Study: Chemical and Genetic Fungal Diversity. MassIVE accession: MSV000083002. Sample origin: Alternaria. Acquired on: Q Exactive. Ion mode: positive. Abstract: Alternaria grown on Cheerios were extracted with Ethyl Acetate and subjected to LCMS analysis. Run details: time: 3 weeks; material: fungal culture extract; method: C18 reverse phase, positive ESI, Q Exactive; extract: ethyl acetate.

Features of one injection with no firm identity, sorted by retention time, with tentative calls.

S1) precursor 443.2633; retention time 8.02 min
(55.0182,12) "C3H3O+"
(57.0338,23) "C3H5O+"
(57.0702,21) "C4H9+"
(69.0700,69) "C5H9+"
(75.0441,100) "C3H7O2+"
(81.0700,33) "C6H9+"
(83.0856,30) "C6H11+"
(85.0285,14) "C4H5O2+"
(93.0699,10) "C7H9+"
(95.0856,35) "C7H11+"
(97.1012,14) "C7H13+"
(103.0391,50) "C4H7O3+"
(107.0855,12) "C8H11+"
(109.1012,26) "C8H13+"
(119.0856,12) "C9H11+"
(121.1011,14)
(123.1169,14)
(131.0341,26) "C5H7O4+"
(133.1013,15) "C10H13+"
(135.1169,17) "C10H15+"
(137.1326,14) "C10H17+"
(139.1118,10) "C9H15O+"
(141.0184,10) "C6H5O4+"
(147.1172,9) "C11H15+"
(149.1327,9) "C11H17+"
(159.0288,37) "C6H7O5+"
(161.0962,16) "C11H13O+"
(161.1327,15) "C12H17+"
(171.1380,9) "C10H19O2+"
(214.1076,15)
(249.2207,10) "C17H29O+"
(283.1696,14)
(315.2318,25) "C21H31O2+"
(407.2956,14)
(425.2539,15) "C23H37O7+ (loss of H2O)"
(425.3057,23)
Interpretation: Likely formula C23H38O8 ([M+H]+, ion C23H39O8+).

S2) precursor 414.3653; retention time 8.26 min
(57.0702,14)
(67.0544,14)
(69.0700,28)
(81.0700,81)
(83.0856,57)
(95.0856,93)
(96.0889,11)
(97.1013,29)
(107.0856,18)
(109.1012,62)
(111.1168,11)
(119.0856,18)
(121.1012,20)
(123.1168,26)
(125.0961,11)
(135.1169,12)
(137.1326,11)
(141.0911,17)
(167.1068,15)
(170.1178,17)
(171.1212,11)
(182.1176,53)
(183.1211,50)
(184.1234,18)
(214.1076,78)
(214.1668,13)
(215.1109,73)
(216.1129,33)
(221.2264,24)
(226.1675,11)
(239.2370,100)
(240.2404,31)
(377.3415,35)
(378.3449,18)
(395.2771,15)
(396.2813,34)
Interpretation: Losses from the precursor: 2 H2O to 378.3449. Small ions: 170.1178 C9H16NO2+, 141.0911 C8H13O2+, 137.1326 C10H17+, 135.1169 C10H15+, 125.0961 C8H13O+, 119.0856 C9H11+, 111.1168 C8H15+, 109.1012 C8H13+, 107.0856 C8H11+, 97.1013 C7H13+, 95.0856 C7H11+, 83.0856 C6H11+, 81.0700 C6H9+, 69.0700 C5H9+, 67.0544 C5H7+, 57.0702 C4H9+.

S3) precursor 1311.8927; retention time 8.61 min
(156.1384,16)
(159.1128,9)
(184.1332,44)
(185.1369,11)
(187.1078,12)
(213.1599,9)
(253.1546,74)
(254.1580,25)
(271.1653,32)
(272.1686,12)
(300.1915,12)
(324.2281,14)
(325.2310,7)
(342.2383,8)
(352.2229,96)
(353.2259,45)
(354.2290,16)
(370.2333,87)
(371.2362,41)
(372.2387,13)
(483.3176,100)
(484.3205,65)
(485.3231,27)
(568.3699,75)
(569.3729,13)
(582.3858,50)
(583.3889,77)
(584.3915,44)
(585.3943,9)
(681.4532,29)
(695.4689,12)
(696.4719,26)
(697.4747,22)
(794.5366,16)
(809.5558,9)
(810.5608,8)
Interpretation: Small ions: 159.1128 C7H15N2O2+, 156.1384 C9H18NO+.

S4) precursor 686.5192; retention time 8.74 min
(67.0544,25) "C5H7+"
(69.0700,14) "C5H9+"
(81.0699,53) "C6H9+"
(83.0855,17) "C6H11+"
(93.0699,14) "C7H9+"
(95.0855,56) "C7H11+"
(97.1012,15) "C7H13+"
(107.0856,17) "C8H11+"
(109.1012,38) "C8H13+"
(121.1012,44)
(123.1168,22)
(133.1013,13) "C10H13+"
(135.1169,43) "C10H15+"
(137.1326,13) "C10H17+"
(145.1013,12) "C11H13+"
(147.1169,19) "C11H15+"
(149.1325,16) "C11H17+"
(159.1169,10) "C12H15+"
(161.1325,20) "C12H17+"
(163.1482,10) "C12H19+"
(217.1952,21) "C16H25+"
(235.2057,34) "C16H27O+"
(243.2107,19) "C18H27+"
(253.2164,27) "C16H29O2+"
(261.2214,55) "C18H29O+"
(279.2319,99) "C18H31O2+"
(280.2356,10)
(295.2267,100) "C18H31O3+"
(296.2300,11)
(297.2423,96) "C18H33O3+"
(298.2457,10)
(303.2317,22) "C20H31O2+"
(313.2372,13) "C18H33O4+"
(321.2423,82) "C20H33O3+"
(339.2528,34) "C20H35O4+"
(651.4823,13) "C38H67O8+ (loss of H2O + NH3)"
Interpretation: Tentative composition C38H72NO9+. This ion alone may not settle the call.

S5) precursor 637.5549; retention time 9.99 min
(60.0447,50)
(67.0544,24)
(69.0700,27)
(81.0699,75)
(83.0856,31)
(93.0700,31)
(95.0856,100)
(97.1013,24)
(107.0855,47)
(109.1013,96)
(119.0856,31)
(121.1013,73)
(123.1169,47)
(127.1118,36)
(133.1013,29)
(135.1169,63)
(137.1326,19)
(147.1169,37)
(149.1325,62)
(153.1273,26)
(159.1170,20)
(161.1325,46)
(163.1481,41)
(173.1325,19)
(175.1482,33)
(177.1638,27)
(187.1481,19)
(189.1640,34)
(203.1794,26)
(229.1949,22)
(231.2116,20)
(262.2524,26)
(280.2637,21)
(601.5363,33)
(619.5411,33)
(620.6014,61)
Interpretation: Small ions: 173.1325 C13H17+, 163.1481 C12H19+, 161.1325 C12H17+, 159.1170 C12H15+, 153.1273 C10H17O+, 149.1325 C11H17+, 147.1169 C11H15+, 137.1326 C10H17+, 135.1169 C10H15+, 133.1013 C10H13+, 127.1118 C8H15O+, 119.0856 C9H11+, 109.1013 C8H13+, 107.0855 C8H11+, 97.1013 C7H13+, 95.0856 C7H11+, 93.0700 C7H9+, 83.0856 C6H11+, 81.0699 C6H9+, 69.0700 C5H9+, 67.0544 C5H7+, 60.0447 C2H6NO+.

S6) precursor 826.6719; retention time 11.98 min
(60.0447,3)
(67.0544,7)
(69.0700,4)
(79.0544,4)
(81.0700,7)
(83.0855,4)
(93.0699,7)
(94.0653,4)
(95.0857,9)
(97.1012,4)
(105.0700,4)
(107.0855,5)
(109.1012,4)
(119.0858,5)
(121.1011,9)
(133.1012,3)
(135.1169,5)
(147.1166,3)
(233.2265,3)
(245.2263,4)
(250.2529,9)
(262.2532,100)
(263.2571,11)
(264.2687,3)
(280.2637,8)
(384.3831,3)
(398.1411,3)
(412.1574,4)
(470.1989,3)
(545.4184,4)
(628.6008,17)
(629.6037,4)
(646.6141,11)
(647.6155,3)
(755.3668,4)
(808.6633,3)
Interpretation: Small ions: 95.0857 C7H11+, 93.0699 C7H9+, 81.0700 C6H9+, 67.0544 C5H7+.
